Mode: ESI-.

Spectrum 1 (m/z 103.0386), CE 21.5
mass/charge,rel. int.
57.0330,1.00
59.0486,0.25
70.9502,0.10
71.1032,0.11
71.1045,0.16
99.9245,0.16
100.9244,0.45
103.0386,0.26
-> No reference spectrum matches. No formula scored well. Mass differences fit CO2 to 59.0486, CH2O2 to 57.0330. tR 14.7 min.

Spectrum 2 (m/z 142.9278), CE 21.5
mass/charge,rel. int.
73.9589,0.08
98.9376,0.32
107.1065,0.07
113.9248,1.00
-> Reads as inorganic or metal-containing ion. This scan alone may not settle the call. Estimated probability 0.78. tR 14.7 min.

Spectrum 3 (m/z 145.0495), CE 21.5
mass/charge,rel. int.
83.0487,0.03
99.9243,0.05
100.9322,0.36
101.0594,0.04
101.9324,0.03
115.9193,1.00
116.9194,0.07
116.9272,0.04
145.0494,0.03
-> Reads as inorganic or metal-containing ion. Estimated probability 0.80. The spectrum may be mixed. tR 14.4 min.

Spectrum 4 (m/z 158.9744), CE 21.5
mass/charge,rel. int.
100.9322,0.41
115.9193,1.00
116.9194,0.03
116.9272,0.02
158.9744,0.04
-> Reads as inorganic or metal-containing ion. Estimated probability 0.80. tR 14.4 min.

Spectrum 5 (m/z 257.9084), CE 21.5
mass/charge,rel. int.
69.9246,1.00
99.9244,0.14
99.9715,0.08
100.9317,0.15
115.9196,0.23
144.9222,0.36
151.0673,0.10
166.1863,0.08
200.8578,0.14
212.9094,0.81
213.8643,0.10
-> Reads as inorganic or metal-containing ion. Estimated probability 0.80. tR 14.7 min.

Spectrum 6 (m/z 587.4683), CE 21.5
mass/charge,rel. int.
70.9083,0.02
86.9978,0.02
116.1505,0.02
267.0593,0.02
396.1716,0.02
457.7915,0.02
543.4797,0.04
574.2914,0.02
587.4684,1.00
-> Tentative composition C37H63O5-. This scan alone may not settle the call. tR 14.7 min.

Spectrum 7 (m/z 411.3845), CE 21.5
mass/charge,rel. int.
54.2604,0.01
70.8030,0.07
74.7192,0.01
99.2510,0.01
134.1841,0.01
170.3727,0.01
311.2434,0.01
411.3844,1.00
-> Tentative composition C26H51O3-. This scan alone may not settle the call. tR 14.5 min.

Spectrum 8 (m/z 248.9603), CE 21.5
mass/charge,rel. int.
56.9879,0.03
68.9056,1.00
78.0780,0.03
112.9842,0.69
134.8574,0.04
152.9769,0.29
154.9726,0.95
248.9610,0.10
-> Reads as inorganic or metal-containing ion. Estimated probability 0.80. tR 14.6 min.

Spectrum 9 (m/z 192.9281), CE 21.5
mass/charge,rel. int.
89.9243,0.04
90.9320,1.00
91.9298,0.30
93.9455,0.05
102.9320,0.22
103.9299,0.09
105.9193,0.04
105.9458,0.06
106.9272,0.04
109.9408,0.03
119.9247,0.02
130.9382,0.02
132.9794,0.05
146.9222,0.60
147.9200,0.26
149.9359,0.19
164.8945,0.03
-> Reads as inorganic or metal-containing ion. Estimated probability 0.80. tR 14.6 min.

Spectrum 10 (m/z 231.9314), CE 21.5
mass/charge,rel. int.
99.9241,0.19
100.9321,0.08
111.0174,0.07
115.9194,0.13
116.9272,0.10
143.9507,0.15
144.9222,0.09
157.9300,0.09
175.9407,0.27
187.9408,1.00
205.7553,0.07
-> Reads as inorganic or metal-containing ion. Estimated probability 0.80. tR 14.5 min.

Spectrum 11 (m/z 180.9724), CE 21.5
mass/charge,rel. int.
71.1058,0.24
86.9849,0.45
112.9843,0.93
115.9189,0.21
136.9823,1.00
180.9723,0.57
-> Reads as inorganic or metal-containing ion. Estimated probability 0.65. tR 14.7 min.

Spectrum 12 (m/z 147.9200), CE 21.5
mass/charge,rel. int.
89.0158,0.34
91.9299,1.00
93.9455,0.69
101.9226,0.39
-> Reads as inorganic or metal-containing ion. Estimated probability 0.65. tR 14.7 min.

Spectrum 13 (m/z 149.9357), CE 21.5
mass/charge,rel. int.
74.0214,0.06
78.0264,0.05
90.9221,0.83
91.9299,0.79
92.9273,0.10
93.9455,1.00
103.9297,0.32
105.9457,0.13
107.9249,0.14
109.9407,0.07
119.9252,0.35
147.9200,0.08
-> Reads as inorganic or metal-containing ion. Estimated probability 0.80. tR 14.7 min.

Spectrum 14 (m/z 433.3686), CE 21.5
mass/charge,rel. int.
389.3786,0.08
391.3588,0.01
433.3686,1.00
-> Ion C28H49O3-, likely [M-H]- of C28H50O3; structure open. Class: Pyrans. Estimated probability 1.00. tR 14.7 min.
Peak formulas, by exact mass: 433.3686: C28H49O3- precursor; 391.3588: C26H47O2- (C2H2O lost); 389.3786: C27H49O- (CO2 lost)
Chance of each structure for C28H50O3 [M-H]-: 4-hydroxy-6-tricosylpyran-2-one, CCCCCCCCCCCCCCCCCCCCCCCc1cc(O)cc(=O)o1, p=0.49; something else, p=0.51

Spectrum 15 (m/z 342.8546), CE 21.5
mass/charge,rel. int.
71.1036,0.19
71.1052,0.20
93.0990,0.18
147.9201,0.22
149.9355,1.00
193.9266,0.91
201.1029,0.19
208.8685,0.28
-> Reads as inorganic or metal-containing ion. This scan alone may not settle the call. Estimated probability 0.78. tR 14.7 min.

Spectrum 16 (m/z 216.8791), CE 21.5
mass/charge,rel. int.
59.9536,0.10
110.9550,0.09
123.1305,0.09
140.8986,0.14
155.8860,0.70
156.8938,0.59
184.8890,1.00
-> Reads as inorganic or metal-containing ion. Estimated probability 0.80. tR 14.7 min.

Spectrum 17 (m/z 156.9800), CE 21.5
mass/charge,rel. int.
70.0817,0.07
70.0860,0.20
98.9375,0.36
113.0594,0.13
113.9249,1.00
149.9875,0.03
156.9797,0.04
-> Reads as inorganic or metal-containing ion. Estimated probability 0.80. tR 14.4 min.

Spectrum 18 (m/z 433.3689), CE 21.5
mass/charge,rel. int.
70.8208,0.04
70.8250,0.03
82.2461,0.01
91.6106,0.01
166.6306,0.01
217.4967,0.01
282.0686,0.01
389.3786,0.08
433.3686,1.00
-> The ion is C28H49O3-. This scan alone may not settle the call. tR 14.5 min.

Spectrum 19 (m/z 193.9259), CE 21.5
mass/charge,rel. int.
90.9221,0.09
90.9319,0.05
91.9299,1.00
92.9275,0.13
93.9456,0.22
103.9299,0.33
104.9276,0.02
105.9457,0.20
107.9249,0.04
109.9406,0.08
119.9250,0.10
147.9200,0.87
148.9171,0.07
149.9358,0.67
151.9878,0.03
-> Reads as inorganic or metal-containing ion. Estimated probability 0.80. tR 14.5 min.

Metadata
Organism: Solanum lycopersicum
Acquired on: Thermo Q Exactive Plus Orbitrap
Strain: Moneymaker
Material: roots
Extract: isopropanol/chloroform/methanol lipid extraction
Treatment: control (no waterlogging)
Method: C30 reversed phase, negative mode
This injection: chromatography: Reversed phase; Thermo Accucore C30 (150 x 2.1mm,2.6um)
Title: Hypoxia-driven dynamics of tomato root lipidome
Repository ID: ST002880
